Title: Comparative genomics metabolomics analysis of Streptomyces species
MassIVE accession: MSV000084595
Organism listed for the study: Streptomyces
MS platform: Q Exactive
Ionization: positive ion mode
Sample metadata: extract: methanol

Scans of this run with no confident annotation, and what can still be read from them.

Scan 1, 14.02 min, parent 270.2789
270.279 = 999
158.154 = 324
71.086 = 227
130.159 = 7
C17H36NO+; most likely C17H35NO as [M+H]+. No structure assigned. Estimated probability 0.89.
Fragment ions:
- m/z 71.086 C5H11+ (loss of C12H25NO)
- m/z 158.154 C9H20NO+ (loss of C8H16)
- m/z 270.279 C17H36NO+ (precursor)
Chance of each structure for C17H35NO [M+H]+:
- 0.14 N-octylnonanamide, CCCCCCCCNC(=O)CCCCCCCC
- 0.05 Capsi-amide, CC(=O)NCCCCCCCCCCCCC(C)C
- 0.81 something else

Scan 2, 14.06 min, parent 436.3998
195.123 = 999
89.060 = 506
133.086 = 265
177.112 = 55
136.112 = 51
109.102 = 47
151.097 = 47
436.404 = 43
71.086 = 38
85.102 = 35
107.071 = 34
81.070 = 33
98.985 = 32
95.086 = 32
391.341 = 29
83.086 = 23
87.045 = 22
Tentatively 2-[2-[2-(2-hexadecoxyethoxy)ethoxy]ethoxy]ethanol, CCCCCCCCCCCCCCCCOCCOCCOCCOCCO or a related isomer (C24H50O5, [M+NH4]+). Class: Organooxygen compounds. Estimated probability 0.64.
Fragment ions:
- m/z 109.102 C8H13+
- m/z 151.097 C6H15O4+
- m/z 195.123 C8H19O5+
- m/z 436.404 C24H54NO5+ (precursor)
Chance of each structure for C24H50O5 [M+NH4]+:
- 0.64 2-[2-[2-(2-hexadecoxyethoxy)ethoxy]ethoxy]ethanol, CCCCCCCCCCCCCCCCOCCOCCOCCOCCO
- 0.36 something else

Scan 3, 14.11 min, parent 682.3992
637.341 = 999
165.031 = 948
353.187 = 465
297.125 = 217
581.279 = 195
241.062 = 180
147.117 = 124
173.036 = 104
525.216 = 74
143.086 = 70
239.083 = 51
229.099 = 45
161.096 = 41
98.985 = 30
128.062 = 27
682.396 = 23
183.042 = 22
Losses from the precursor: C2H7N to 637.341. Small ions: 147.117 C11H15+, 143.086 C11H11+.

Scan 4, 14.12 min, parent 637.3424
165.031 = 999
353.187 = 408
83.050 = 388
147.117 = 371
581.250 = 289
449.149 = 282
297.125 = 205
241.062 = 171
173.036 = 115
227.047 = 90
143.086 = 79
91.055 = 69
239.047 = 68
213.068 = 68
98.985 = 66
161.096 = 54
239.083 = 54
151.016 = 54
Small ions: 147.117 C11H15+, 143.086 C11H11+, 91.055 C7H7+, 83.050 C5H7O+.

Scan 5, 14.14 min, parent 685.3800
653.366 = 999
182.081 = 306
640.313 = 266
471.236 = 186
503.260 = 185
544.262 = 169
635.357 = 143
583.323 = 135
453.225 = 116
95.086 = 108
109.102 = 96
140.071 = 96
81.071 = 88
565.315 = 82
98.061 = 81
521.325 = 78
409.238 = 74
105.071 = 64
Small ions: 140.071 C7H10NO2+, 109.102 C8H13+, 105.071 C8H9+, 98.061 C5H8NO+, 95.086 C7H11+, 81.071 C6H9+.

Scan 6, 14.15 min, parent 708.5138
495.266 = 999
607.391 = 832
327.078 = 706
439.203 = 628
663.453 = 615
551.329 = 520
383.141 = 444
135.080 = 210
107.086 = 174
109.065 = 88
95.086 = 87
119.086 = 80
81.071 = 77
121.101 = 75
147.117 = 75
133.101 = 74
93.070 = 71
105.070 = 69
Small ions: 147.117 C11H15+, 135.080 C9H11O+, 133.101 C10H13+, 121.101 C9H13+, 119.086 C9H11+, 109.065 C7H9O+, 107.086 C8H11+, 105.070 C8H9+, 95.086 C7H11+, 93.070 C7H9+, 81.071 C6H9+.

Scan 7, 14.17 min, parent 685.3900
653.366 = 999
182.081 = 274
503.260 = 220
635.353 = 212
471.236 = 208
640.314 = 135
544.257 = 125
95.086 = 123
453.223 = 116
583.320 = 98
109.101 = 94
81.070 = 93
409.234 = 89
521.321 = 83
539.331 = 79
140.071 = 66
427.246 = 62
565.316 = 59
Tentative composition C37H58NaO10+. A better scan would help confirm this. Estimated probability 0.70.
Fragment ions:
- m/z 81.070 C6H9+
- m/z 95.086 C7H11+
- m/z 109.101 C8H13+
- m/z 427.246 C24H36NaO5+
- m/z 471.236 C25H36NaO7+
- m/z 653.366 C36H54NaO9+ (loss of CH4O)

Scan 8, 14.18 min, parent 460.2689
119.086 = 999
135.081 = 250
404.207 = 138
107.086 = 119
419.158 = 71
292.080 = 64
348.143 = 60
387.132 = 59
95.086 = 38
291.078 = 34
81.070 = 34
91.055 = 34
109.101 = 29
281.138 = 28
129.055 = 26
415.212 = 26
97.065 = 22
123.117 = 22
C25H35N5NaO2+; most likely C25H35N5O2 as [M+Na]+. No structure assigned. A better scan would help confirm this. Estimated probability 0.78.
Fragment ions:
- m/z 107.086 C8H11+
- m/z 119.086 C9H11+
- m/z 135.081 C9H11O+
- m/z 292.080 C13H11N5NaO2+ (loss of C12H24)
- m/z 348.143 C17H19N5NaO2+ (loss of C8H16)
- m/z 404.207 C21H27N5NaO2+ (loss of C4H8)
Chance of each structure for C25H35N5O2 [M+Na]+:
- 0.12 N=C(N)c1ccc(OCCCC2CCN(CCCOc3ccc(C(=N)N)cc3)CC2)cc1
- 0.88 something else

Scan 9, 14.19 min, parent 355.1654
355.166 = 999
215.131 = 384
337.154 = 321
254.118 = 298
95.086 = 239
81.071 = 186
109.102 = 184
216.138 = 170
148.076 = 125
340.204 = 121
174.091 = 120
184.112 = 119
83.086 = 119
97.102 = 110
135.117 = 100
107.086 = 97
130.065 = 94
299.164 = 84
Tentative composition C20H23N2O4+. Estimated probability 0.61.
Fragment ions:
- m/z 81.071 C6H9+
- m/z 83.086 C6H11+
- m/z 95.086 C7H11+
- m/z 97.102 C7H13+
- m/z 107.086 C8H11+
- m/z 109.102 C8H13+
- m/z 130.065 C9H8N+
- m/z 135.117 C10H15+
- m/z 148.076 C9H10NO+
- m/z 174.091 C11H12NO+ (loss of C9H11NO3)
- m/z 184.112 C13H14N+ (loss of C7H9NO4)
- m/z 215.131 C14H17NO+•
- m/z 216.138 C14H18NO+ (loss of C6H5NO3)
- m/z 254.118 C16H16NO2+ (loss of C4H7NO2)
- m/z 355.166 C20H23N2O4+ (precursor)

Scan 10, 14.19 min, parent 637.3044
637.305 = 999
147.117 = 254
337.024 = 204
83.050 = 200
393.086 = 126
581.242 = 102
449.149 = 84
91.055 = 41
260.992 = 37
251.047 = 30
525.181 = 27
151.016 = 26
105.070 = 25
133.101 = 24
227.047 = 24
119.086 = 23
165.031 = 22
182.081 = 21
Tentative composition C33H51O8P2+. This ion alone may not settle the call. Estimated probability 0.73.
Fragment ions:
- m/z 83.050 C5H7O+
- m/z 91.055 C7H7+
- m/z 105.070 C8H9+
- m/z 119.086 C9H11+
- m/z 133.101 C10H13+
- m/z 147.117 C11H15+
- m/z 151.016 C4H8O4P+
- m/z 165.031 C5H10O4P+
- m/z 227.047 C10H12O4P+
- m/z 251.047 C12H12O4P+
- m/z 260.992 C5H11O8P2+
- m/z 337.024 C11H15O8P2+
- m/z 393.086 C15H23O8P2+
- m/z 449.149 C19H31O8P2+ (loss of C14H20)
- m/z 525.181 C25H35O8P2+ (loss of C8H16)
- m/z 637.305 C33H51O8P2+ (precursor)

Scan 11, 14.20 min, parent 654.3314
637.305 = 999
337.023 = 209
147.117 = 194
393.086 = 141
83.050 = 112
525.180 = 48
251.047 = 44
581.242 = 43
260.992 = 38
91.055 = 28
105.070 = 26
[M+NH4]+ of C33H50O8P2; best candidate, uncertain: CC(C)(C)c1ccc(OP2(=O)OCC3(CO2)COP(=O)(Oc2ccc(C(C)(C)C)cc2C(C)(C)C)OC3)c(C(C)(C)C)c1. Estimated probability 0.61.
Fragment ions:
- m/z 83.050 C5H7O+
- m/z 147.117 C11H15+
- m/z 251.047 C12H12O4P+
- m/z 337.023 C11H15O8P2+
- m/z 393.086 C15H23O8P2+
- m/z 525.180 C25H35O8P2+ (loss of C8H19N)
- m/z 581.242 C29H43O8P2+ (loss of C4H11N)
- m/z 637.305 C33H51O8P2+ (loss of NH3)
Chance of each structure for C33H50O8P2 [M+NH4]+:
- 0.61 CC(C)(C)c1ccc(OP2(=O)OCC3(CO2)COP(=O)(Oc2ccc(C(C)(C)C)cc2C(C)(C)C)OC3)c(C(C)(C)C)c1
- 0.39 something else

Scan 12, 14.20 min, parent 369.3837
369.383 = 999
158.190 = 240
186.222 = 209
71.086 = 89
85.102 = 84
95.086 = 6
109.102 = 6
[M+H]+ of C23H48N2O; probably 1-decyl-3-dodecylurea, CCCCCCCCCCCCNC(=O)NCCCCCCCCCC or a near isomer. Class: Organic carbonic acids and derivatives. Estimated probability 0.73.
Fragment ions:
- m/z 71.086 C5H11+
- m/z 85.102 C6H13+
- m/z 158.190 C10H24N+
- m/z 186.222 C12H28N+ (loss of C11H21NO)
- m/z 369.383 C23H49N2O+ (precursor)
Chance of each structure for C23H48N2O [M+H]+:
- 0.73 1-decyl-3-dodecylurea, CCCCCCCCCCCCNC(=O)NCCCCCCCCCC
- 0.27 something else

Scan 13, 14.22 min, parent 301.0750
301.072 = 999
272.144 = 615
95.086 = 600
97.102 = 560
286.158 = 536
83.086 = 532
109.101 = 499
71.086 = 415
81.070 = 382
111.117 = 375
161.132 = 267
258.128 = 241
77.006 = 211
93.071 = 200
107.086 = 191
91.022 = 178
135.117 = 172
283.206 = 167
Small ions: 161.132 C12H17+, 135.117 C10H15+, 111.117 C8H15+, 109.101 C8H13+, 107.086 C8H11+, 97.102 C7H13+, 95.086 C7H11+, 93.071 C7H9+, 83.086 C6H11+, 81.070 C6H9+, 71.086 C5H11+.

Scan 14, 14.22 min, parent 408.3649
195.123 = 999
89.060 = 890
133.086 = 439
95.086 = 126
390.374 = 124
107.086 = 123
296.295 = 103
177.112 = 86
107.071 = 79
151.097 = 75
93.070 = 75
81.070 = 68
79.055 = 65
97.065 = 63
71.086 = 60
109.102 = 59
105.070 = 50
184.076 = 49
Small ions: 133.086 C6H13O3+, 109.102 C8H13+, 107.086 C8H11+, 107.071 C4H11O3+, 105.070 C8H9+, 97.065 C6H9O+, 95.086 C7H11+, 93.070 C7H9+, 89.060 C4H9O2+, 81.070 C6H9+, 79.055 C6H7+, 71.086 C5H11+. Possible markers: 133.086 (polyethylene glycol unit), 89.060 (polyethylene glycol unit).

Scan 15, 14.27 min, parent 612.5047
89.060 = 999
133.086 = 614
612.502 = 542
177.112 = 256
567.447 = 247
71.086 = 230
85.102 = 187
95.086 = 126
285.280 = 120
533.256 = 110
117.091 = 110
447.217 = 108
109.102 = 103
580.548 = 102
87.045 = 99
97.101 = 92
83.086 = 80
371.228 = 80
Losses from the precursor: C2H7N to 567.447. Small ions: 133.086 C6H13O3+, 117.091 C6H13O2+, 109.102 C8H13+, 97.101 C7H13+, 95.086 C7H11+, 89.060 C4H9O2+, 87.045 C4H7O2+, 85.102 C6H13+, 83.086 C6H11+, 71.086 C5H11+. Possible markers: 133.086 (polyethylene glycol unit), 89.060 (polyethylene glycol unit).
